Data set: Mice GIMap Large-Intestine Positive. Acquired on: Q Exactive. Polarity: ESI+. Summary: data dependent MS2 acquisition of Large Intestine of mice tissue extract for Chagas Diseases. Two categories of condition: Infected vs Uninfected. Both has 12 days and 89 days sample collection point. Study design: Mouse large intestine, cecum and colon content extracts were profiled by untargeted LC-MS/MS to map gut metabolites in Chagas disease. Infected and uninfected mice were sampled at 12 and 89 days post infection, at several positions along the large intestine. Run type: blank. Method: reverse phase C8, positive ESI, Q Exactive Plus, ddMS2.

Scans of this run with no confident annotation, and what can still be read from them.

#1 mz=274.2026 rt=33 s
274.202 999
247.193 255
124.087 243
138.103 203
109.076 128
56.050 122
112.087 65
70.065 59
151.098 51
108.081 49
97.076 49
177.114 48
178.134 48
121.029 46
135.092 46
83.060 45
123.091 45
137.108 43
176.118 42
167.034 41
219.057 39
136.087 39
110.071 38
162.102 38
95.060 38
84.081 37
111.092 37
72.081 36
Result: Precursor loses HCN to 247.193. Formula candidates: C15H24N5+ (85% of fragment height). Top candidate: [M+H]+ of C15H23N5. Assuming C15H24N5+: peaks explained: 247.193 C14H23N4+, 178.134 C10H16N3+, 176.118 C10H14N3+, 162.102 C9H12N3+, 151.098 C7H11N4+, 138.103 C7H12N3+, 137.108 C8H13N2+, 136.087 C7H10N3+, 135.092 C8H11N2+, 124.087 C6H10N3+, 123.091 C7H11N2+, 112.087 C5H10N3+, 111.092 C6H11N2+, 110.071 C5H8N3+, 109.076 C6H9N2+, 108.081 C7H10N+, 97.076 C5H9N2+, 95.060 C5H7N2+, 84.081 C5H10N+, 83.060 C4H7N2+, 72.081 C4H10N+, 70.065 C4H8N+, 56.050 C3H6N+. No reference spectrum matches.

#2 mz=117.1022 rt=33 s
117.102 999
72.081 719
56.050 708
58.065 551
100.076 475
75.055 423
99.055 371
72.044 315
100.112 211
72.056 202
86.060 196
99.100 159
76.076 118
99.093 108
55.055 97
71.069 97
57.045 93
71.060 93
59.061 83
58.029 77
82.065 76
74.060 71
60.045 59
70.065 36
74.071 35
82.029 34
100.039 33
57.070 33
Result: Ion C5H13N2O+, likely [M+H]+ of C5H12N2O; structure open. Confidence 0.82.
Ranked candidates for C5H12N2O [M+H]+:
  N'-propylacetohydrazide, CCCNNC(C)=O: 0.09
  N-monoacetylalkane-alpha,omega-diamine, CC(=O)NCCCN: 0.05
  something else: 0.86
Peak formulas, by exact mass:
  117.102 precursor
  100.076 C5H10NO+
  99.093 C5H11N2+
  86.060 C4H8NO+
  82.065 C5H8N+
  76.076 C3H10NO+
  75.055 C2H7N2O+
  74.060 C3H8NO+
  72.081 C4H10N+
  72.044 C3H6NO+
  71.060 C3H7N2+
  70.065 C4H8N+
  60.045 C2H6NO+
  59.061 C2H7N2+
  58.065 C3H8N+
  58.029 C2H4NO+
  57.070 C4H9+
  57.045 C2H5N2+
  56.050 C3H6N+
  55.055 C4H7+

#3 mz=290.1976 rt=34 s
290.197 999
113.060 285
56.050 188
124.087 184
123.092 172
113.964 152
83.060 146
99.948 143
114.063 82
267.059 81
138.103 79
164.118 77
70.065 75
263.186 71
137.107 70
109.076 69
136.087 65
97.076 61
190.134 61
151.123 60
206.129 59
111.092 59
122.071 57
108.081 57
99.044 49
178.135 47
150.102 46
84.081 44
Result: Precursor loses HCN to 263.186. Fragments with one fitting formula: 164.118 C9H14N3+, 151.123 C9H15N2+, 138.103 C7H12N3+, 137.107 C8H13N2+, 136.087 C7H10N3+, 124.087 C6H10N3+, 123.092 C7H11N2+, 122.071 C6H8N3+, 113.060 C6H9O2+, 111.092 C6H11N2+, 109.076 C6H9N2+, 99.044 C5H7O2+, 97.076 C5H9N2+, 84.081 C5H10N+, 83.060 C4H7N2+, 70.065 C4H8N+, 56.050 C3H6N+. No formula scored well. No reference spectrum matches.

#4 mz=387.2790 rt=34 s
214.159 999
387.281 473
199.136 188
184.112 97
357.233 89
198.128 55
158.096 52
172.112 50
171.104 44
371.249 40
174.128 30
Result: [M+H]+ of C27H34N2; a weak lead is CC1=CC(C)(C)Nc2ccc(C(C)(C)c3ccc4c(c3)C(C)=CC(C)(C)N4)cc21 or something close to it. Confidence 0.52.
Ranked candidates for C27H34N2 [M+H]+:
  CC1=CC(C)(C)Nc2ccc(C(C)(C)c3ccc4c(c3)C(C)=CC(C)(C)N4)cc21: 0.36
  CC1=CC(C)(C)Nc2cc(C(C)(C)c3ccc4c(c3)NC(C)(C)C=C4C)ccc21: 0.07
  something else: 0.57
Peak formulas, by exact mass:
  387.281 precursor
  371.249 C26H31N2+
  357.233 C25H29N2+
  214.159 C15H20N+
  199.136 C14H17N+•
  198.128 C14H16N+
  184.112 C13H14N+
  172.112 C12H14N+
  158.096 C11H12N+

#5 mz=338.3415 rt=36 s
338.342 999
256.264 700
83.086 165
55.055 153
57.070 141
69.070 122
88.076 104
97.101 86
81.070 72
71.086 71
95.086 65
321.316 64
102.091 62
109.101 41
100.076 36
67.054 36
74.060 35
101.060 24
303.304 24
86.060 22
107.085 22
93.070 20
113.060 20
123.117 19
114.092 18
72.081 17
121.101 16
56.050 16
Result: Ion C22H44NO+, likely [M+H]+ of C22H43NO; structure open. Confidence 0.76.
Peak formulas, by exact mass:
  338.342 precursor
  321.316 C22H41O+
  256.264 C16H34NO+
  109.101 C8H13+
  102.091 C5H12NO+
  100.076 C5H10NO+
  97.101 C7H13+
  95.086 C7H11+
  88.076 C4H10NO+
  83.086 C6H11+
  81.070 C6H9+
  74.060 C3H8NO+
  71.086 C5H11+
  69.070 C5H9+
  67.054 C5H7+
  57.070 C4H9+
  55.055 C4H7+

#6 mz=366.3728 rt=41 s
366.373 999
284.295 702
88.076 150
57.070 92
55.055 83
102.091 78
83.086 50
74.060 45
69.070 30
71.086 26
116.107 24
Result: [M+H]+ of C24H47NO; a weak lead is N-cyclohexyloctadecanamide, CCCCCCCCCCCCCCCCCC(=O)NC1CCCCC1 or something close to it. Confidence 0.52.
Ranked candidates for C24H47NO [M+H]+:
  N-cyclohexyloctadecanamide, CCCCCCCCCCCCCCCCCC(=O)NC1CCCCC1: 0.41
  something else: 0.59
Peak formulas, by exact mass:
  366.373 precursor
  284.295 C18H38NO+
  102.091 C5H12NO+
  88.076 C4H10NO+
  83.086 C6H11+
  74.060 C3H8NO+
  69.070 C5H9+
  57.070 C4H9+
  55.055 C4H7+

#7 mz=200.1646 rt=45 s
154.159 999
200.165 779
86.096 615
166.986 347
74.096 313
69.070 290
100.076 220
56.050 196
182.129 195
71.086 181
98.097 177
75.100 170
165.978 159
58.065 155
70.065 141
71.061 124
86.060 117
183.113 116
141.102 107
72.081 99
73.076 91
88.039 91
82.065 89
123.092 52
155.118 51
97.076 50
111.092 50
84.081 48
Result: Ion C11H22NO2+, likely [M+H]+ of C11H21NO2; structure open. Confidence 0.78.
Peak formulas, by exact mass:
  200.165 precursor
  154.159 C10H20N+
  100.076 C5H10NO+
  98.097 C6H12N+
  88.039 C3H6NO2+
  86.096 C5H12N+
  86.060 C4H8NO+
  84.081 C5H10N+
  82.065 C5H8N+
  74.096 C4H12N+
  72.081 C4H10N+
  71.086 C5H11+
  70.065 C4H8N+
  69.070 C5H9+
  58.065 C3H8N+
  56.050 C3H6N+

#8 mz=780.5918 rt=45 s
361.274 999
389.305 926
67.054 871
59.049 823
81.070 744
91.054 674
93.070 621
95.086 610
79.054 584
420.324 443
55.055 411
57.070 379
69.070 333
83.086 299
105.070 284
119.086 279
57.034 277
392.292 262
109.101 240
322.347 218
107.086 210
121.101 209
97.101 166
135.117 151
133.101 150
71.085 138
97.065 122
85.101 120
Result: Fragments with one fitting formula: 135.117 C10H15+, 133.101 C10H13+, 121.101 C9H13+, 119.086 C9H11+, 109.101 C8H13+, 107.086 C8H11+, 105.070 C8H9+, 97.101 C7H13+, 97.065 C6H9O+, 95.086 C7H11+, 93.070 C7H9+, 91.054 C7H7+, 85.101 C6H13+, 83.086 C6H11+, 81.070 C6H9+, 79.054 C6H7+, 71.085 C5H11+, 69.070 C5H9+, 67.054 C5H7+, 59.049 C3H7O+, 57.070 C4H9+, 57.034 C3H5O+, 55.055 C4H7+. No formula scored well. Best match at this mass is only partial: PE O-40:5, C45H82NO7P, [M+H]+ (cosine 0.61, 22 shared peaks).
